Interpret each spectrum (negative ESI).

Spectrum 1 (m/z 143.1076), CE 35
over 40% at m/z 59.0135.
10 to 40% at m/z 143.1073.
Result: Ion C8H15O2-, likely [M-H]- of C8H16O2; structure open. A better scan would help confirm this. Eluted at 2 s.
Annotated peaks: 143.1073 C8H15O2- (precursor) | 59.0135 C2H3O2-
Structure candidates for C8H16O2 [M-H]-, most likely first: Hexyl acetate, CCCCCCOC(C)=O 22% | something else 78%

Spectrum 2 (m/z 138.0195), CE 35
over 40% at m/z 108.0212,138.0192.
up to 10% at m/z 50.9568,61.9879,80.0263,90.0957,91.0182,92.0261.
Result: Composition C6H4NO3-; not identified further. Eluted at 2 s.

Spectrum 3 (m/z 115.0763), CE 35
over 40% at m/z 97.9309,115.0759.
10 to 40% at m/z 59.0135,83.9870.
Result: Composition C6H11O2-; not identified further. A better scan would help confirm this. Eluted at 3 s.

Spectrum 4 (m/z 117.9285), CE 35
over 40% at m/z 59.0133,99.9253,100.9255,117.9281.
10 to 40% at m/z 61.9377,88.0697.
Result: Likely inorganic or metal-containing ion. Eluted at 3 s.

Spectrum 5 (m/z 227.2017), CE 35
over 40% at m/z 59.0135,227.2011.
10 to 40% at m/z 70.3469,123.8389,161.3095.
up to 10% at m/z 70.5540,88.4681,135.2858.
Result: Composition C14H27O2-; not identified further. A better scan would help confirm this. Eluted at 3 s.

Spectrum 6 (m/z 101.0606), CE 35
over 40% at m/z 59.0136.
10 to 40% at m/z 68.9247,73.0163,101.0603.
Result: Tentative composition C5H9O2-. Eluted at 4 s.
Annotated peaks: 101.0603 C5H9O2- (precursor) | 59.0136 C2H3O2-
Structure candidates for C5H10O2 [M-H]-, most likely first: Propyl acetate, CCCOC(C)=O 10% | Isopropyl acetate, CC(=O)OC(C)C 7% | isovalerate, CC(C)CC(=O)O 4% | pent-4-ene-2,2-diol, C=CCC(C)(O)O 3% | something else 76%

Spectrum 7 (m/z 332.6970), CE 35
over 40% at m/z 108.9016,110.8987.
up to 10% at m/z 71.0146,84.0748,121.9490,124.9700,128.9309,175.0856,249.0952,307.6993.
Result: Likely inorganic or metal-containing ion. Eluted at 4 s.

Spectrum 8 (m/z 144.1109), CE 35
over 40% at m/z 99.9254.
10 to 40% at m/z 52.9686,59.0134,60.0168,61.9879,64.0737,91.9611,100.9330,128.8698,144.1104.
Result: Tentative composition C8H15O2-. What was isolated is the M+1 isotope of that ion. Eluted at 4 s.

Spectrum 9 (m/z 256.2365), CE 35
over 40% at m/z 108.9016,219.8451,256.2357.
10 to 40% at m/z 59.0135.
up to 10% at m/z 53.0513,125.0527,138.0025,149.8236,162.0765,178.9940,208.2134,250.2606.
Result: Composition C16H31O2-; not identified further. What was isolated is the M+1 isotope of that ion. The spectrum may be mixed. Eluted at 4 s.

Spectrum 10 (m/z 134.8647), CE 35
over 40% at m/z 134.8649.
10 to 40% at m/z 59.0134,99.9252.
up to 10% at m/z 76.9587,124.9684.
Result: Likely inorganic or metal-containing ion. The spectrum may be mixed. Eluted at 5 s.

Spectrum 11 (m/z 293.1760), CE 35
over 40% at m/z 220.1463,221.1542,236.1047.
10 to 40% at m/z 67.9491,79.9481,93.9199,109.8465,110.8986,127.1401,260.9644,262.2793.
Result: Composition C17H25O4-; not identified further. A better scan would help confirm this. Eluted at 6 s.
Annotated peaks: 236.1047 C13H16O4-• | 221.1542 C14H21O2- | 220.1463 C14H20O2-•

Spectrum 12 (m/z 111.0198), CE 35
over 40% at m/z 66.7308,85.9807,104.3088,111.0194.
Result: Tentative composition C4H3N2O2-. A better scan would help confirm this. Much of the strong signal is not assigned to this ion. The spectrum may be mixed. Eluted at 6 s.

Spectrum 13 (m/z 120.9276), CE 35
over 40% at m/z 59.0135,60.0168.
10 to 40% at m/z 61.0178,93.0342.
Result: Unassigned. The spectrum may be mixed. Eluted at 6 s.

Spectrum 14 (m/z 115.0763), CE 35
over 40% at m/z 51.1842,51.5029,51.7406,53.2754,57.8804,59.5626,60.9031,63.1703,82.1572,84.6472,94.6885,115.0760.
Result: Composition C6H11O2-; not identified further. A better scan would help confirm this. Much of the strong signal is not assigned to this ion. Eluted at 8 s.

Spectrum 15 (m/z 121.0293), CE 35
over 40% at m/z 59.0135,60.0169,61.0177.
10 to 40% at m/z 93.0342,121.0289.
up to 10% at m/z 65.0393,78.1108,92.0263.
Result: Ion C7H5O2-, likely [M-H]- of C7H6O2; structure open. Eluted at 9 s.

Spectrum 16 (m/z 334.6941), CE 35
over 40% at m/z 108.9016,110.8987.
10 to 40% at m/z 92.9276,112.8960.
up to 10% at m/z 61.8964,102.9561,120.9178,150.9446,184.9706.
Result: Likely inorganic or metal-containing ion. Eluted at 10 s.

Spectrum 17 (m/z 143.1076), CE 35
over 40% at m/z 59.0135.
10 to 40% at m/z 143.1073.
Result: Ion C8H15O2-, likely [M-H]- of C8H16O2; structure open. Eluted at 11 s.
Annotated peaks: 143.1073 C8H15O2- (precursor) | 59.0135 C2H3O2-
Structure candidates for C8H16O2 [M-H]-, most likely first: Hexyl acetate, CCCCCCOC(C)=O 9% | octanoate, CCCCCCCC(=O)O 9% | something else 82%

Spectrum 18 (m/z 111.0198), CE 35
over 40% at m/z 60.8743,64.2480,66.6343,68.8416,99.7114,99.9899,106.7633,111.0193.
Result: Tentative composition C4H3N2O2-. A better scan would help confirm this. Much of the strong signal is not assigned to this ion. The spectrum may be mixed. Eluted at 11 s.

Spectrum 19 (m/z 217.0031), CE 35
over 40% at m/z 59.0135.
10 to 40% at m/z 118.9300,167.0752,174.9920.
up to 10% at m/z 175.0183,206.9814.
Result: Precursor loses C2H2O to 174.9920. Eluted at 11 s.

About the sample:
Species: Vibrio cholerae
MS platform: Thermo Fusion Orbitrap
Sample metadata: method: hilic neg; material: bacterial cells; strain: N16961 background; sample source: Bacterial origin; factor: mutanat
Data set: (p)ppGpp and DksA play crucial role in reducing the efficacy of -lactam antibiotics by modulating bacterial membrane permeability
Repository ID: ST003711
